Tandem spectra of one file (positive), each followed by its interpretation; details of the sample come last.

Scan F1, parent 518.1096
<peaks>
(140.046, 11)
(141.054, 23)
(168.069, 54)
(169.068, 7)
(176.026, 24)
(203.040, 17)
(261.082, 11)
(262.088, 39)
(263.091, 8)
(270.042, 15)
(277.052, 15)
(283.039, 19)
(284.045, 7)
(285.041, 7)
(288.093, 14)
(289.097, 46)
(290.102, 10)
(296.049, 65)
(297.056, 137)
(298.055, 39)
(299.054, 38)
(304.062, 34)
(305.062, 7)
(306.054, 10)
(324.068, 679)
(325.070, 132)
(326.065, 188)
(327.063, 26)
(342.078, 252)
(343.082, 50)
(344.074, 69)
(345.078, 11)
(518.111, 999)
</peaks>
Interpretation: [M+H]+ of C24H21ClFN3O7; a weak lead is 1-hydroxymidazolam beta-glucuronide, O=C(O)C1OC(OCc2ncc3n2-c2ccc(Cl)cc2C(c2ccccc2F)=NC3)C(O)C(O)C1O or something close to it. Estimated probability 0.65. Retention time: 6.3 min.
Ranked candidates for C24H21ClFN3O7 [M+H]+: 0.65 1-hydroxymidazolam beta-glucuronide, O=C(O)C1OC(OCc2ncc3n2-c2ccc(Cl)cc2C(c2ccccc2F)=NC3)C(O)C(O)C1O | 0.05 4-hydroxymidazolam beta-glucuronide, Cc1ncc2n1-c1ccc(Cl)cc1C(c1ccccc1F)=NC2OC1OC(C(=O)O)C(O)C(O)C1O | 0.30 none of these
Peaks: m/z 168.069 C5H12ClFN3+ | m/z 518.111 precursor

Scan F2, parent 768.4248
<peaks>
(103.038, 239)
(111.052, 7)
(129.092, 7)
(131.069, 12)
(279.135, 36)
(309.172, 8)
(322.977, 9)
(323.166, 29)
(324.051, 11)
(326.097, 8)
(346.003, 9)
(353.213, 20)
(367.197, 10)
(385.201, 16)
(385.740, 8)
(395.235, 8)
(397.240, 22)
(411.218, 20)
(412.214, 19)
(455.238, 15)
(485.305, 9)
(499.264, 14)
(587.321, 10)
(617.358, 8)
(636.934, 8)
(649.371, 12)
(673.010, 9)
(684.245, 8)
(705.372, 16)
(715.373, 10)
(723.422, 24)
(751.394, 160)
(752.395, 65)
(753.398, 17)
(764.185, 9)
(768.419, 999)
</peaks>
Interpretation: Mass differences fit NH3 to 751.394. By mass alone: 103.038 C4H7O3+. Retention time: 6.6 min.

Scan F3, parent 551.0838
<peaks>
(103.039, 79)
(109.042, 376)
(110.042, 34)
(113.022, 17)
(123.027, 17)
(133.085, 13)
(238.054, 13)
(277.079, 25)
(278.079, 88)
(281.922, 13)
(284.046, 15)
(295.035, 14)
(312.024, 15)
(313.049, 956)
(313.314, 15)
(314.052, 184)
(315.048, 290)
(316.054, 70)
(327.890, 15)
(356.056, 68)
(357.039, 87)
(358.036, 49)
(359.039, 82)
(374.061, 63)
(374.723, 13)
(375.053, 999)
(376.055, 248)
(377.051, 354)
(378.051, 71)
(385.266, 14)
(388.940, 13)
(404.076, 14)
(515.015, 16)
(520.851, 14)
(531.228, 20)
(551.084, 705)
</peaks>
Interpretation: Mass differences fit C6H8O6 to 375.053. By mass alone: 103.039 C4H7O3+. Retention time: 5.9 min.

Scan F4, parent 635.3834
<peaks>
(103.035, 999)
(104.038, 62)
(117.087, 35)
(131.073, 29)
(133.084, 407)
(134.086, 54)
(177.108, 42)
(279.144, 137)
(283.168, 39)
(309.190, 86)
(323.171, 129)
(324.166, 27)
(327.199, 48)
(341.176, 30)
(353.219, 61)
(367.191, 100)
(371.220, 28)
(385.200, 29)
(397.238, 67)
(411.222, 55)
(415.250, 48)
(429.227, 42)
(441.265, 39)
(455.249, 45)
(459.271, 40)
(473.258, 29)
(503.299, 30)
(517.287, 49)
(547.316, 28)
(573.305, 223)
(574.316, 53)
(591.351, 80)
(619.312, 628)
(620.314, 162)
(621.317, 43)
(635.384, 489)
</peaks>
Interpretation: Best ion formula, uncertain: C28H59O15+. This ion alone may not settle the call. Some main peaks are unassigned, so the spectrum may be mixed. Retention time: 6.0 min.

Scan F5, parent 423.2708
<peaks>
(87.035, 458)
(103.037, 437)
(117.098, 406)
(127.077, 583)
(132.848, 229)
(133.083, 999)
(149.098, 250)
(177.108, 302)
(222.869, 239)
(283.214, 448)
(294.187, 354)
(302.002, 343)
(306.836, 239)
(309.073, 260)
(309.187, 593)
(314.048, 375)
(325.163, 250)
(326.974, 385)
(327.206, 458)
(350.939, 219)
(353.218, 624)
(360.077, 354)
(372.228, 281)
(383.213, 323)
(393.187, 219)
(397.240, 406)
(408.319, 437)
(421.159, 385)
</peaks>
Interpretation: By mass alone: 127.077 C7H11O2+, 103.037 C4H7O3+. Retention time: 6.9 min.

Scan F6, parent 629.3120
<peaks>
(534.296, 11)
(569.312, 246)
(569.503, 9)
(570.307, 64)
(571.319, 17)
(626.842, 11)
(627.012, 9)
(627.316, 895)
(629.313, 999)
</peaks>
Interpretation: Best ion formula, uncertain: C26H54KO14+. This ion alone may not settle the call. Retention time: 5.8 min.

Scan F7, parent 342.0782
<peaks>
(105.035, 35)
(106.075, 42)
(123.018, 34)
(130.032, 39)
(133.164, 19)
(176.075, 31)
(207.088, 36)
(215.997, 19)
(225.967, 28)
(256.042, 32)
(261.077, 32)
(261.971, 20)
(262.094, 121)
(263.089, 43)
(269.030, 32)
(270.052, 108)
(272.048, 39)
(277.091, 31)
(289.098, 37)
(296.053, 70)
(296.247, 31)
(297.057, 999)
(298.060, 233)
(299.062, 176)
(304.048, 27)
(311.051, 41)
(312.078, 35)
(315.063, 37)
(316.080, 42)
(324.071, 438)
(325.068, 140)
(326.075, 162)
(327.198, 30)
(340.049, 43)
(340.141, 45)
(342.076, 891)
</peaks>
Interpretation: Likely formula C18H13ClFN3O ([M+H]+, ion C18H14ClFN3O+). Estimated probability 0.89. Retention time: 6.5 min.
Ranked candidates for C18H13ClFN3O [M+H]+: 0.25 alpha-Hydroxymidazolam, OCc1ncc2n1-c1ccc(Cl)cc1C(c1ccccc1F)=NC2 | 0.21 4-hydroxymidazolam, Cc1ncc2n1-c1ccc(Cl)cc1C(c1ccccc1F)=NC2O | 0.54 none of these
Peaks: m/z 297.057 C17H11ClFN2+ (loss of CH3NO) | m/z 324.071 C18H12ClFN3+ (loss of H2O) | m/z 342.076 precursor

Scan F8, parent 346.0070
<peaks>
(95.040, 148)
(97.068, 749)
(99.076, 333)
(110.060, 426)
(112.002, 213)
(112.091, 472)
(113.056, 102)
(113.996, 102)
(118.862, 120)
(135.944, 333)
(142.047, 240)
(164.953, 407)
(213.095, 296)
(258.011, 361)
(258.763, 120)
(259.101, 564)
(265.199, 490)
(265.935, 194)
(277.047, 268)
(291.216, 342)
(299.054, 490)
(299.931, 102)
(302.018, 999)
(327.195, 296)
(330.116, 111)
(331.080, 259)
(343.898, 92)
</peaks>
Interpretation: Mass differences fit CO2 to 302.018. By mass alone: 112.002 C4H2NO3+. Retention time: 6.8 min.

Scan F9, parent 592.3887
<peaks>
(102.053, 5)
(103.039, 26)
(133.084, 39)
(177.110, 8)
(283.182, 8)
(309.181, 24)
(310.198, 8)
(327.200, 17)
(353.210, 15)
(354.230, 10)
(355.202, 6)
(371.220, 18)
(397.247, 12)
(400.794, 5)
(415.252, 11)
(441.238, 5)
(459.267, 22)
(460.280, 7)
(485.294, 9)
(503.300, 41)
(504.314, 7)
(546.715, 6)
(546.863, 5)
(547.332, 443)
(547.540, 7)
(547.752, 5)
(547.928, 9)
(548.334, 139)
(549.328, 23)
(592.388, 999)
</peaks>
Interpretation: Mass differences fit C2H7N to 547.332. By mass alone: 103.039 C4H7O3+. Retention time: 5.4 min.

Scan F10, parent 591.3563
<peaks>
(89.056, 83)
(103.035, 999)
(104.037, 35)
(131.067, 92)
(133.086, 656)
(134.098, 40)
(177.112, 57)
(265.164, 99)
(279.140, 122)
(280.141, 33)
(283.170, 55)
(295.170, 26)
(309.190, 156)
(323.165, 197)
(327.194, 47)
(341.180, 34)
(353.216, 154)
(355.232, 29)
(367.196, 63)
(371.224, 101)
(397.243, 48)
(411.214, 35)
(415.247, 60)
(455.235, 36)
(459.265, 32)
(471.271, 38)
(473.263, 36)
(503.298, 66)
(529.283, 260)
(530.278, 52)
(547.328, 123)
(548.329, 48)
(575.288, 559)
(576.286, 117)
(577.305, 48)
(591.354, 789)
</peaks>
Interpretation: Best ion formula, uncertain: C26H55O14+. Estimated probability 0.83. Retention time: 5.7 min.
Peaks: m/z 133.086 C6H13O3+ | m/z 177.112 C8H17O4+ | m/z 265.164 C12H25O6+ | m/z 279.140 C12H23O7+ | m/z 283.170 C19H23O2+ | m/z 309.190 C14H29O7+ | m/z 323.165 C21H23O3+ | m/z 353.216 C16H33O8+ | m/z 371.224 C16H35O9+ | m/z 397.243 C18H37O9+ | m/z 529.283 C23H45O13+ (loss of C3H10O) | m/z 547.328 C24H51O13+ (loss of C2H4O) | m/z 591.354 precursor

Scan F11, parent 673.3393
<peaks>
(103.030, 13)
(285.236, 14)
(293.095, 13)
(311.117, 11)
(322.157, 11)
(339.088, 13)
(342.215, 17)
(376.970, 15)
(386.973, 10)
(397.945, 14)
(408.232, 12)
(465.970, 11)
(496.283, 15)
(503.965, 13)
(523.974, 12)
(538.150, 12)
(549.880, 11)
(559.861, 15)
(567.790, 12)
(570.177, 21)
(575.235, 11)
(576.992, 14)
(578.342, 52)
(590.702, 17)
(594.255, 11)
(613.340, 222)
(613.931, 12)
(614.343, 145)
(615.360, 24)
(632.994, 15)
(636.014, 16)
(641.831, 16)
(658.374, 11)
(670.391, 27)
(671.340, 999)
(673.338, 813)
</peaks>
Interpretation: Best ion formula, uncertain: C28H58KO15+. This ion alone may not settle the call. Retention time: 6.1 min.

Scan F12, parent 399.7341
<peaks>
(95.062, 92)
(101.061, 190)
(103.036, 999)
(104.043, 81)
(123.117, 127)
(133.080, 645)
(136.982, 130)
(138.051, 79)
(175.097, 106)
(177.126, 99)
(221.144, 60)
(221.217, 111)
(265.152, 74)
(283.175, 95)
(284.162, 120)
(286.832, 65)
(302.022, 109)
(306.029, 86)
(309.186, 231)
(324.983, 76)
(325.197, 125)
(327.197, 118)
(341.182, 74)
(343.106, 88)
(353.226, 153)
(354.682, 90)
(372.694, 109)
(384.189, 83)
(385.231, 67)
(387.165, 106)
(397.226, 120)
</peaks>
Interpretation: By mass alone: 123.117 C9H15+, 101.061 C5H9O2+. Retention time: 6.7 min.

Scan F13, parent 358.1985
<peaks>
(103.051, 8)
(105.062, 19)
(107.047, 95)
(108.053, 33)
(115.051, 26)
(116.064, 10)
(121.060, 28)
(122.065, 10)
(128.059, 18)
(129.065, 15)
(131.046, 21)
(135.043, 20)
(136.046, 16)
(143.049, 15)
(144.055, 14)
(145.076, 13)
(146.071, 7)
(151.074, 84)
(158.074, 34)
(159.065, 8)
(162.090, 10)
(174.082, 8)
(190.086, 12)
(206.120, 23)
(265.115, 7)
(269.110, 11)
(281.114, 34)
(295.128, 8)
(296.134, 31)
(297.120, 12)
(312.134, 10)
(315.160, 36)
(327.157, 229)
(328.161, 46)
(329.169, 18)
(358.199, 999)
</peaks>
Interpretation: Best ion formula, uncertain: C21H28NO4+. Estimated probability 0.87. Retention time: 5.6 min.
Peaks: m/z 107.047 C7H7O+ | m/z 135.043 C8H7O2+ | m/z 143.049 C10H7O+ | m/z 151.074 C9H11O2+ | m/z 162.090 C10H12NO+ | m/z 190.086 C11H12NO2+ | m/z 281.114 C18H17O3+ (loss of C3H11NO) | m/z 315.160 C19H23O4+ (loss of C2H5N) | m/z 327.157 C20H23O4+ (loss of CH5N) | m/z 358.199 precursor

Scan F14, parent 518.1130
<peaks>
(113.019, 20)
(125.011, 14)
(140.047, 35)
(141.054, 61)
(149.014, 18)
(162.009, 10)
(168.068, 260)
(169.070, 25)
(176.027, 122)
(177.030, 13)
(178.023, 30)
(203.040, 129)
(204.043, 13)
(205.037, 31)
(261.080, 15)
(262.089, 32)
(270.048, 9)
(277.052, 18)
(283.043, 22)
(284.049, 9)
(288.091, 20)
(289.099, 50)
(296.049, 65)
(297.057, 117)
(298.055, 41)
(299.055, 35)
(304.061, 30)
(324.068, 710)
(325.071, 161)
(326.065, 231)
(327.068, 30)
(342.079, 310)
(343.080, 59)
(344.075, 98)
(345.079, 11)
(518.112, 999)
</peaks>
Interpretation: [M+H]+ of C24H21ClFN3O7; a weak lead is 1-hydroxymidazolam beta-glucuronide, O=C(O)C1OC(OCc2ncc3n2-c2ccc(Cl)cc2C(c2ccccc2F)=NC3)C(O)C(O)C1O or something close to it. Class: Benzodiazepines. Estimated probability 0.65. Retention time: 6.4 min.
Ranked candidates for C24H21ClFN3O7 [M+H]+: 0.65 1-hydroxymidazolam beta-glucuronide, O=C(O)C1OC(OCc2ncc3n2-c2ccc(Cl)cc2C(c2ccccc2F)=NC3)C(O)C(O)C1O | 0.05 4-hydroxymidazolam beta-glucuronide, Cc1ncc2n1-c1ccc(Cl)cc1C(c1ccccc1F)=NC2OC1OC(C(=O)O)C(O)C(O)C1O | 0.30 none of these
Peaks: m/z 178.023 C7H4N3O3+ | m/z 342.079 C18H14ClFN3O+ | m/z 518.112 precursor

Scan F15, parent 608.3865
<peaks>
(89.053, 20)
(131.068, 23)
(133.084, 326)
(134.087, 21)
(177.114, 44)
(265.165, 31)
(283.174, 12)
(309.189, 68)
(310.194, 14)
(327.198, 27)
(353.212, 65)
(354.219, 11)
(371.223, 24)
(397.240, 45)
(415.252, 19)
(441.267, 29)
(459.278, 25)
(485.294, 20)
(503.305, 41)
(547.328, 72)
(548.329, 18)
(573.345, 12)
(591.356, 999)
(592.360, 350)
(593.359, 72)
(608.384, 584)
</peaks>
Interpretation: [M+NH4]+ of C26H54O14, probably HO-PEG13-OH, OCCOCCOCCOCCOCCOCCOCCOCCOCCOCCOCCOCCOCCO. Estimated probability 0.75. Retention time: 5.7 min.
Ranked candidates for C26H54O14 [M+NH4]+: 0.75 HO-PEG13-OH, OCCOCCOCCOCCOCCOCCOCCOCCOCCOCCOCCOCCOCCO | 0.25 none of these
Peaks: m/z 309.189 C14H29O7+ (*CCOCCOCCOCCOCCOCCOCCO) | m/z 503.305 C22H47O12+ (*OCCOCCOCCOCCOCCOCCOCCOCCOCCOCCOCCO) | m/z 547.328 C24H51O13+ (*OCCOCCOCCOCCOCCOCCOCCOCCOCCOCCOCCOCCO) | m/z 591.356 C26H55O14+ (loss of NH3) | m/z 608.384 precursor

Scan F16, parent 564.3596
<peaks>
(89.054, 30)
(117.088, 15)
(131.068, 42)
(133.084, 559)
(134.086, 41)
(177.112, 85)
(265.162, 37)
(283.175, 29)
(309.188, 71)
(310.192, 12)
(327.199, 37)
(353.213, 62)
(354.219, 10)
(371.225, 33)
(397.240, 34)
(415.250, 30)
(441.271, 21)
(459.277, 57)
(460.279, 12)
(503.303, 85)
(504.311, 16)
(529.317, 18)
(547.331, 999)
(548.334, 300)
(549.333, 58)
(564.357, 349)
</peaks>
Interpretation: [M+NH4]+ of C24H50O13, probably dodecaethylene glycol, OCCOCCOCCOCCOCCOCCOCCOCCOCCOCCOCCOCCO. Estimated probability 0.81. Retention time: 5.4 min.
Ranked candidates for C24H50O13 [M+NH4]+: 0.81 dodecaethylene glycol, OCCOCCOCCOCCOCCOCCOCCOCCOCCOCCOCCOCCO | 0.19 none of these
Peaks: m/z 131.068 C6H11O3+ | m/z 133.084 C6H13O3+ (*CCOCCOCCO) | m/z 177.112 C8H17O4+ (*CCOCCOCCOCCO) | m/z 309.188 C14H29O7+ (*CCOCCOCCOCCOCCOCCOCCO) | m/z 459.277 C20H43O11+ (*OCCOCCOCCOCCOCCOCCOCCOCCOCCOCCO) | m/z 503.303 C22H47O12+ (*OCCOCCOCCOCCOCCOCCOCCOCCOCCOCCOCCO) | m/z 547.331 C24H51O13+ (loss of NH3) | m/z 564.357 precursor

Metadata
Sample origin: Homo sapiens
Instrument: micrOTOF-Q II
Preparation in this study: Venous blood extracted with acetonitrile-methanol (1:1); reverse phase C18 LC, electrospray positive mode on a micrOTOF-Q II.
Run details: clinical group: COVID-19 (SARS-CoV-2), hospitalized; material: blood; extract: acetonitrile-methanol (1:1); method: reverse phase C18, ESI positive, micrOTOF-Q II
Title: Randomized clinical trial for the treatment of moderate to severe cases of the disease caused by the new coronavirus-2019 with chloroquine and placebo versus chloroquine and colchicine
Keywords: SARS-CoV-2, Covid-19, chloroquine, colchicine, CoronaMassKB
Accession: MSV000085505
